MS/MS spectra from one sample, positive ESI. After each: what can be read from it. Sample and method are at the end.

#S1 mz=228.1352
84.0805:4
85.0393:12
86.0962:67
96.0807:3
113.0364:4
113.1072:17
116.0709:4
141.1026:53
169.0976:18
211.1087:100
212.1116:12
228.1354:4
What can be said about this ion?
C10H18N3O3+; most likely C10H17N3O3 as [M+H]+. No structure assigned. Likely class: Carboxylic acids and derivatives. RT 39 s.
Annotated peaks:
- 85.0393 C3H5N2O+
- 86.0962 C5H12N+
- 113.1072 C6H13N2+
- 141.1026 C7H13N2O+ (loss of C3H5NO2)
- 169.0976 C8H13N2O2+ (loss of C2H5NO)
- 211.1087 C10H15N2O3+ (loss of NH3)
- 228.1354 precursor
Possible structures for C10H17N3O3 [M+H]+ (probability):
- Cordycedipeptide A, CCC(C)C1NC(=O)C(CC(N)=O)NC1=O (0.39)
- CC(C)CC1NC(=O)C(CC(N)=O)NC1=O (0.20)
- other (0.41)

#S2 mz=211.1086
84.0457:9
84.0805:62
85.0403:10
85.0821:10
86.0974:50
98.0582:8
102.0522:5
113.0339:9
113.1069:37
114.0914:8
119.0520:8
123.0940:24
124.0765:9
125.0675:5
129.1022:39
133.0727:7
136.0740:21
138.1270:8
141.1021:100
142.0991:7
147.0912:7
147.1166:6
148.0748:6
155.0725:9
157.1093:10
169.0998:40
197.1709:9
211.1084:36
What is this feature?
Ion formula probably C10H15N2O3+. RT 40 s.
Annotated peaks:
- 84.0457 C4H6NO+
- 84.0805 C5H10N+
- 85.0403 C3H5N2O+
- 86.0974 C5H12N+
- 98.0582 C5H8NO+
- 113.0339 C4H5N2O2+ (loss of C6H10O)
- 113.1069 C6H13N2+ (loss of C4H2O3)
- 114.0914 C6H12NO+ (loss of C4H3NO2)
- 124.0765 C7H10NO+ (loss of C3H5NO2)
- 129.1022 C6H13N2O+ (loss of C4H2O2)
- 136.0740 C8H10NO+ (loss of C2H5NO2)
- 141.1021 C7H13N2O+ (loss of C3H2O2)
- 147.0912 C9H11N2+ (loss of CH2O2 + H2O)
- 148.0748 C9H10NO+ (loss of CH5NO2)
- 211.1084 precursor

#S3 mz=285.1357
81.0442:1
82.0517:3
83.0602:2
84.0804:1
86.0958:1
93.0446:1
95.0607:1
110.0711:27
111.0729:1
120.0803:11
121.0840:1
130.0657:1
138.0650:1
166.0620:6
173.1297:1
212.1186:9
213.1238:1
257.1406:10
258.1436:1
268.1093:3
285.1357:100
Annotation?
Likely CYCLO(-HIS-PHE), O=C1NC(Cc2cnc[nH]2)C(=O)NC1Cc1ccccc1 or a close isomer (C15H16N4O2, [M+H]+). Likely class: Carboxylic acids and derivatives. RT 43 s.
Annotated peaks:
- 81.0442 C4H5N2+
- 83.0602 C4H7N2+
- 95.0607 C5H7N2+
- 110.0711 C5H8N3+
- 120.0803 C8H10N+
- 166.0620 C7H8N3O2+
- 212.1186 C13H14N3+ (loss of C2H3NO2)
- 257.1406 C14H17N4O+ (loss of CO)
- 268.1093 C15H14N3O2+ (loss of NH3)
- 285.1357 precursor
Possible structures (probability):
- CYCLO(-HIS-PHE), O=C1NC(Cc2cnc[nH]2)C(=O)NC1Cc1ccccc1 as [M+H]+ (0.71)
- Phe-his, NC(Cc1ccccc1)C(=O)NC(Cc1cnc[nH]1)C(=O)O as [M+H-H2O]+ (0.09)
- other (0.20)

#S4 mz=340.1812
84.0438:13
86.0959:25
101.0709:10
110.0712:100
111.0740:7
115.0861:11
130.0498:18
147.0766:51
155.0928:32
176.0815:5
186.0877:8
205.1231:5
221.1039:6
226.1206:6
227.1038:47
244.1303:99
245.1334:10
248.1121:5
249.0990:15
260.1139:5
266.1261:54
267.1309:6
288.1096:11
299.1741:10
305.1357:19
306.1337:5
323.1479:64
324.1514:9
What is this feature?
Ion formula probably C14H27N3NaO5+. This ion alone may not settle the call. RT 44 s.
Annotated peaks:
- 84.0438 C4H6NO+
- 86.0959 C5H12N+
- 101.0709 C4H9N2O+
- 110.0712 C5H8N3+
- 115.0861 C5H11N2O+
- 130.0498 C5H8NO3+
- 176.0815 C9H10N3O+
- 205.1231 C13H17O2+

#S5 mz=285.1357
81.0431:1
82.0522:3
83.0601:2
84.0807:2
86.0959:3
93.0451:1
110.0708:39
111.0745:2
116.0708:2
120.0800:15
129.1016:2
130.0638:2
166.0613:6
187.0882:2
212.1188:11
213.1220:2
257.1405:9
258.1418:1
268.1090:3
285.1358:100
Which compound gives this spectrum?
Tentatively CYCLO(-HIS-PHE), O=C1NC(Cc2cnc[nH]2)C(=O)NC1Cc1ccccc1 or a related isomer (C15H16N4O2, [M+H]+). Likely class: Carboxylic acids and derivatives. RT 45 s.
Annotated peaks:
- 83.0601 C4H7N2+
- 84.0807 C5H10N+
- 86.0959 C5H12N+
- 110.0708 C5H8N3+
- 116.0708 C5H10NO2+
- 120.0800 C8H10N+
- 130.0638 C9H8N+
- 166.0613 C7H8N3O2+
- 212.1188 C13H14N3+ (loss of C2H3NO2)
- 257.1405 C14H17N4O+ (loss of CO)
- 268.1090 C15H14N3O2+ (loss of NH3)
- 285.1358 precursor
Possible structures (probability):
- CYCLO(-HIS-PHE), O=C1NC(Cc2cnc[nH]2)C(=O)NC1Cc1ccccc1 as [M+H]+ (0.69)
- Phe-his, NC(Cc1ccccc1)C(=O)NC(Cc1cnc[nH]1)C(=O)O as [M+H-H2O]+ (0.09)
- other (0.22)

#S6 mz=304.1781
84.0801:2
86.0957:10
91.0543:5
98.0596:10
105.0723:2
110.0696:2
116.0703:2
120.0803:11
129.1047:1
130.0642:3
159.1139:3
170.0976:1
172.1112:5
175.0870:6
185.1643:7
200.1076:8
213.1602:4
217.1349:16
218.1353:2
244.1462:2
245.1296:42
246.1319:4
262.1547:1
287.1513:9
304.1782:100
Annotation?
Likely N=C(N)NCCCC1NC(=O)C(Cc2ccccc2)NC1=O or a close isomer (C15H21N5O2, [M+H]+). Likely class: Carboxylic acids and derivatives. RT 45 s.
Annotated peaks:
- 84.0801 C5H10N+
- 86.0957 C5H12N+
- 91.0543 C7H7+
- 98.0596 C5H8NO+
- 116.0703 C5H10NO2+
- 120.0803 C8H10N+
- 130.0642 C9H8N+
- 159.1139 C7H15N2O2+
- 172.1112 C12H14N+
- 175.0870 C10H11N2O+
- 200.1076 C13H14NO+
- 217.1349 C13H17N2O+ (loss of C2H5N3O)
- 244.1462 C14H18N3O+ (loss of CH4N2O)
- 245.1296 C14H17N2O2+ (loss of CH5N3)
- 287.1513 C15H19N4O2+ (loss of NH3)
- 304.1782 precursor
Possible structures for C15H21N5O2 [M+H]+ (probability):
- N=C(N)NCCCC1NC(=O)C(Cc2ccccc2)NC1=O (0.76)
- other (0.24)

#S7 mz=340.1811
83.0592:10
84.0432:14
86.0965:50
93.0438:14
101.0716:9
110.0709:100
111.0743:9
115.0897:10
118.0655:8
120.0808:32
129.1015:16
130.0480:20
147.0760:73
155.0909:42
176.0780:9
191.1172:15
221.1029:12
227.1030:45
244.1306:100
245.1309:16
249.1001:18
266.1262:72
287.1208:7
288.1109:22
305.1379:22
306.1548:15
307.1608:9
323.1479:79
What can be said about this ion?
Ion formula probably C14H27N3NaO5+. This ion alone may not settle the call. RT 47 s.
Annotated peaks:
- 86.0965 C5H12N+
- 101.0716 C4H9N2O+
- 110.0709 C5H8N3+
- 118.0655 C8H8N+
- 120.0808 C8H10N+
- 129.1015 C6H13N2O+
- 176.0780 C7H11N3NaO+
- 191.1172 C11H15N2O+

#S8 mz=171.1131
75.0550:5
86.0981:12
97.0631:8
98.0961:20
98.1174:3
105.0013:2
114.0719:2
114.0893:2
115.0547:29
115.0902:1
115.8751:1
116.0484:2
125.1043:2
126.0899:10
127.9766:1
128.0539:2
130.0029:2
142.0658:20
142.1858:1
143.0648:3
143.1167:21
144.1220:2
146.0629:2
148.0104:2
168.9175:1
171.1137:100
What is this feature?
C8H15N2O2+; most likely C8H14N2O2 as [M+H]+. No structure assigned. RT 52 s.

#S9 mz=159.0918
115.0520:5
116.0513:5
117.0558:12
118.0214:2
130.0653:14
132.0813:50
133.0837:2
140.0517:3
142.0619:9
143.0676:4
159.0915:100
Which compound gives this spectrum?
Ion formula C10H11N2+; adduct and structure open. This scan alone may not settle the call. RT 53 s.
Annotated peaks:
- 130.0653 C9H8N+ (loss of CH3N)
- 132.0813 C9H10N+ (loss of HCN)
- 159.0915 precursor
Possible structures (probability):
- 1,2,3,4-tetrahydropyrrolo[2,3-b]indole, c1ccc2c3c([nH]c2c1)NCC3 as [M+H]+ (0.17)
- 2-amino-1-(1H-indol-3-yl)ethanol, NCC(O)c1c[nH]c2ccccc12 as [M+H-H2O]+ (0.03)
- other (0.80)

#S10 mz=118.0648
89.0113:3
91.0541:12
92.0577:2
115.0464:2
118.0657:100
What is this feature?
Ion formula C8H8N+; adduct and structure open. This scan alone may not settle the call. RT 54 s.
Annotated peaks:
- 91.0541 C7H7+ (loss of HCN)
- 118.0657 precursor

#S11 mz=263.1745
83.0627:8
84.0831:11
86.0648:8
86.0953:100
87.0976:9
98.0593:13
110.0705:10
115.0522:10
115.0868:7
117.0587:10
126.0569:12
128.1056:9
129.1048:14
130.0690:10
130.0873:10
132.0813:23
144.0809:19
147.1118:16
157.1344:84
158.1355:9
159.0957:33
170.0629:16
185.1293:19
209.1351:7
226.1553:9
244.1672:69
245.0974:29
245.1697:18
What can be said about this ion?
Ion formula probably C15H23N2O2+. This scan alone may not settle the call. RT 55 s.
Annotated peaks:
- 86.0953 C5H12N+
- 98.0593 C5H8NO+
- 115.0868 C5H11N2O+
- 128.1056 C7H14NO+
- 130.0873 C6H12NO2+
- 132.0813 C9H10N+
- 144.0809 C10H10N+
- 147.1118 C6H15N2O2+
- 157.1344 C8H17N2O+
- 185.1293 C9H17N2O2+ (loss of C6H6)

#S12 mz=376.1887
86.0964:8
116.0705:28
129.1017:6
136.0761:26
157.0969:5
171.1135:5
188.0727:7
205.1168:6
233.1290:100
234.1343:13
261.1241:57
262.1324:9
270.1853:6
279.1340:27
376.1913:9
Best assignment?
Likely Pro-Tyr-Pro, O=C(NC(Cc1ccc(O)cc1)C(=O)N1CCCC1C(=O)O)C1CCCN1 or a close isomer (C19H25N3O5, [M+H]+). RT 55 s.
Annotated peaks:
- 86.0964 C5H12N+
- 116.0705 C5H10NO2+
- 129.1017 C6H13N2O+
- 136.0761 C8H10NO+
- 157.0969 C7H13N2O2+
- 171.1135 C8H15N2O2+
- 205.1168 C8H17N2O4+
- 233.1290 C13H17N2O2+
- 261.1241 C14H17N2O3+
- 262.1324 C17H16N3+
- 270.1853 C18H24NO+
- 279.1340 C14H19N2O4+ (loss of C5H7NO)
Possible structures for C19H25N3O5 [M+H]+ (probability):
- Pro-Tyr-Pro, O=C(NC(Cc1ccc(O)cc1)C(=O)N1CCCC1C(=O)O)C1CCCN1 (0.72)
- other (0.28)

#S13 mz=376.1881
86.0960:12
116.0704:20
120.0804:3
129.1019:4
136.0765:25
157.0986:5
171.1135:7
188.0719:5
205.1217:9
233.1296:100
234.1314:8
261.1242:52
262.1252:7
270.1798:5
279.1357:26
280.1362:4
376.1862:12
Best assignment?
Likely Pro-Tyr-Pro, O=C(NC(Cc1ccc(O)cc1)C(=O)N1CCCC1C(=O)O)C1CCCN1 or a close isomer (C19H25N3O5, [M+H]+). RT 56 s.
Annotated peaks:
- 86.0960 C5H12N+
- 116.0704 C5H10NO2+
- 129.1019 C6H13N2O+
- 136.0765 C8H10NO+
- 171.1135 C8H15N2O2+
- 188.0719 C11H10NO2+
- 205.1217 C13H17O2+
- 261.1242 C14H17N2O3+
- 376.1862 precursor
Possible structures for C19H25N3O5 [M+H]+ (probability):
- Pro-Tyr-Pro, O=C(NC(Cc1ccc(O)cc1)C(=O)N1CCCC1C(=O)O)C1CCCN1 (0.72)
- other (0.28)

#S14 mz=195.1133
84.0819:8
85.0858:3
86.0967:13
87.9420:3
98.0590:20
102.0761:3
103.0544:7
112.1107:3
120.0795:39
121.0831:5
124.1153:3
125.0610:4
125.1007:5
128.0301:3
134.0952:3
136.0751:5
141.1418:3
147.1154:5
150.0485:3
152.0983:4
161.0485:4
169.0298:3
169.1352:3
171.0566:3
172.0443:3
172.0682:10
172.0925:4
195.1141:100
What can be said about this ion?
Ion formula probably C10H15N2O2+. RT 56 s.
Annotated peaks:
- 84.0819 C5H10N+
- 86.0967 C5H12N+
- 98.0590 C5H8NO+ (loss of C5H7NO)
- 103.0544 C8H7+ (loss of C2H8N2O2)
- 112.1107 C7H14N+ (loss of C3HNO2)
- 120.0795 C8H10N+ (loss of C2H5NO2)
- 125.0610 C7H9O2+ (loss of C3H6N2)
- 134.0952 C9H12N+ (loss of CH3NO2)
- 136.0751 C8H10NO+ (loss of C2H5NO)
- 195.1141 precursor

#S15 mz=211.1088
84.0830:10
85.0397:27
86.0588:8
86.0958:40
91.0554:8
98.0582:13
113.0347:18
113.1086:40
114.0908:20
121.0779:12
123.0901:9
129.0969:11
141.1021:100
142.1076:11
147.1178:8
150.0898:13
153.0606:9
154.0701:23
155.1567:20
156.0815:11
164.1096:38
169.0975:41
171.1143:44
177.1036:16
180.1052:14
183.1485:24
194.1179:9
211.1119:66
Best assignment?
Ion formula probably C10H15N2O3+. RT 56 s.
Annotated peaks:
- 85.0397 C3H5N2O+
- 86.0588 C4H8NO+
- 86.0958 C5H12N+
- 91.0554 C7H7+
- 98.0582 C5H8NO+
- 113.0347 C4H5N2O2+ (loss of C6H10O)
- 113.1086 C6H13N2+ (loss of C4H2O3)
- 114.0908 C6H12NO+ (loss of C4H3NO2)
- 123.0901 C7H11N2+ (loss of C3H4O3)
- 141.1021 C7H13N2O+ (loss of C3H2O2)
- 150.0898 C9H12NO+ (loss of CH3NO2)
- 169.0975 C8H13N2O2+ (loss of C2H2O)

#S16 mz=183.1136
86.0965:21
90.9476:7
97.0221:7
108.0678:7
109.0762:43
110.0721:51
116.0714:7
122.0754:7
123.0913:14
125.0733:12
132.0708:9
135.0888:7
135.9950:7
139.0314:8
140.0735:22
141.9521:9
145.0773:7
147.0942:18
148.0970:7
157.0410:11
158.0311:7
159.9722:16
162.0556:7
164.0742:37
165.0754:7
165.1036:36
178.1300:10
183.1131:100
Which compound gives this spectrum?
Ion formula C9H15N2O2+; adduct and structure open. This scan alone may not settle the call. RT 56 s.

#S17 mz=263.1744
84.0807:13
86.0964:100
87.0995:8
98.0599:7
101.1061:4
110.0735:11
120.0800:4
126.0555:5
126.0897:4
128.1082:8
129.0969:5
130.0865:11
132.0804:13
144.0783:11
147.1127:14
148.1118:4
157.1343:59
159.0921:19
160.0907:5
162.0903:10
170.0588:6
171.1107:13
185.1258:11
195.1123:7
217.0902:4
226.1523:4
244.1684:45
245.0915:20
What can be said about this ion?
Ion formula probably C15H23N2O2+. This scan alone may not settle the call. RT 57 s.
Annotated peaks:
- 84.0807 C5H10N+
- 86.0964 C5H12N+
- 98.0599 C5H8NO+
- 101.1061 C5H13N2+
- 120.0800 C8H10N+
- 126.0555 C6H8NO2+
- 126.0897 C7H12NO+
- 128.1082 C7H14NO+
- 130.0865 C6H12NO2+
- 132.0804 C9H10N+
- 147.1127 C6H15N2O2+
- 148.1118 C10H14N+
- 157.1343 C8H17N2O+
- 159.0921 C10H11N2+
- 162.0903 C10H12NO+
- 171.1107 C8H15N2O2+ (loss of C7H8)
- 195.1123 C10H15N2O2+ (loss of C5H8)

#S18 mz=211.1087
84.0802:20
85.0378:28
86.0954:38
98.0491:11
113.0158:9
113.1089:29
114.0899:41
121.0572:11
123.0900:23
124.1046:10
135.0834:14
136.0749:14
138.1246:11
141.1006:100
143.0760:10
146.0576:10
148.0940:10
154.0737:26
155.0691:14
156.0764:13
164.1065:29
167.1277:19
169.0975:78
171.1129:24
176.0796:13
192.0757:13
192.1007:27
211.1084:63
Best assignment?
Ion formula probably C10H15N2O3+. RT 57 s.
Annotated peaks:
- 84.0802 C5H10N+
- 85.0378 C3H5N2O+
- 86.0954 C5H12N+
- 114.0899 C6H12NO+ (loss of C4H3NO2)
- 123.0900 C7H11N2+ (loss of C3H4O3)
- 136.0749 C8H10NO+ (loss of C2H5NO2)
- 141.1006 C7H13N2O+ (loss of C3H2O2)
- 155.0691 C8H11O3+ (loss of C2H4N2)
- 169.0975 C8H13N2O2+ (loss of C2H2O)
- 211.1084 precursor

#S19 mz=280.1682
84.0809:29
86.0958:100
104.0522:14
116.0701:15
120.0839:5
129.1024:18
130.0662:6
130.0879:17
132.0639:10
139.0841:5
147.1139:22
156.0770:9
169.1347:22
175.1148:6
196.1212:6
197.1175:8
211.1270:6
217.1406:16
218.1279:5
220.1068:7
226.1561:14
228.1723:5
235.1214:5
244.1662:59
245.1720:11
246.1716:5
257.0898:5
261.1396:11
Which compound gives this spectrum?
By mass alone: 169.1347 C9H17N2O+, 132.0639 C5H10NO3+, 116.0701 C5H10NO2+, 86.0958 C5H12N+, 84.0809 C5H10N+. Often a marker: 86.0958 (leucine or isoleucine immonium), 84.0809 (lysine or pipecolate immonium); isomers are possible. Tentative formulas, best first: C11H26N3O3S+ (score 0.10, explains 81%). RT 57 s.

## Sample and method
Study organism: Escherichia coli
Instrument: maXis 4G
This injection: material: culture supernatant; extract: solid-phase extraction, methanol eluate; medium: tryptic soy broth
Project: AMG Bloom Attack
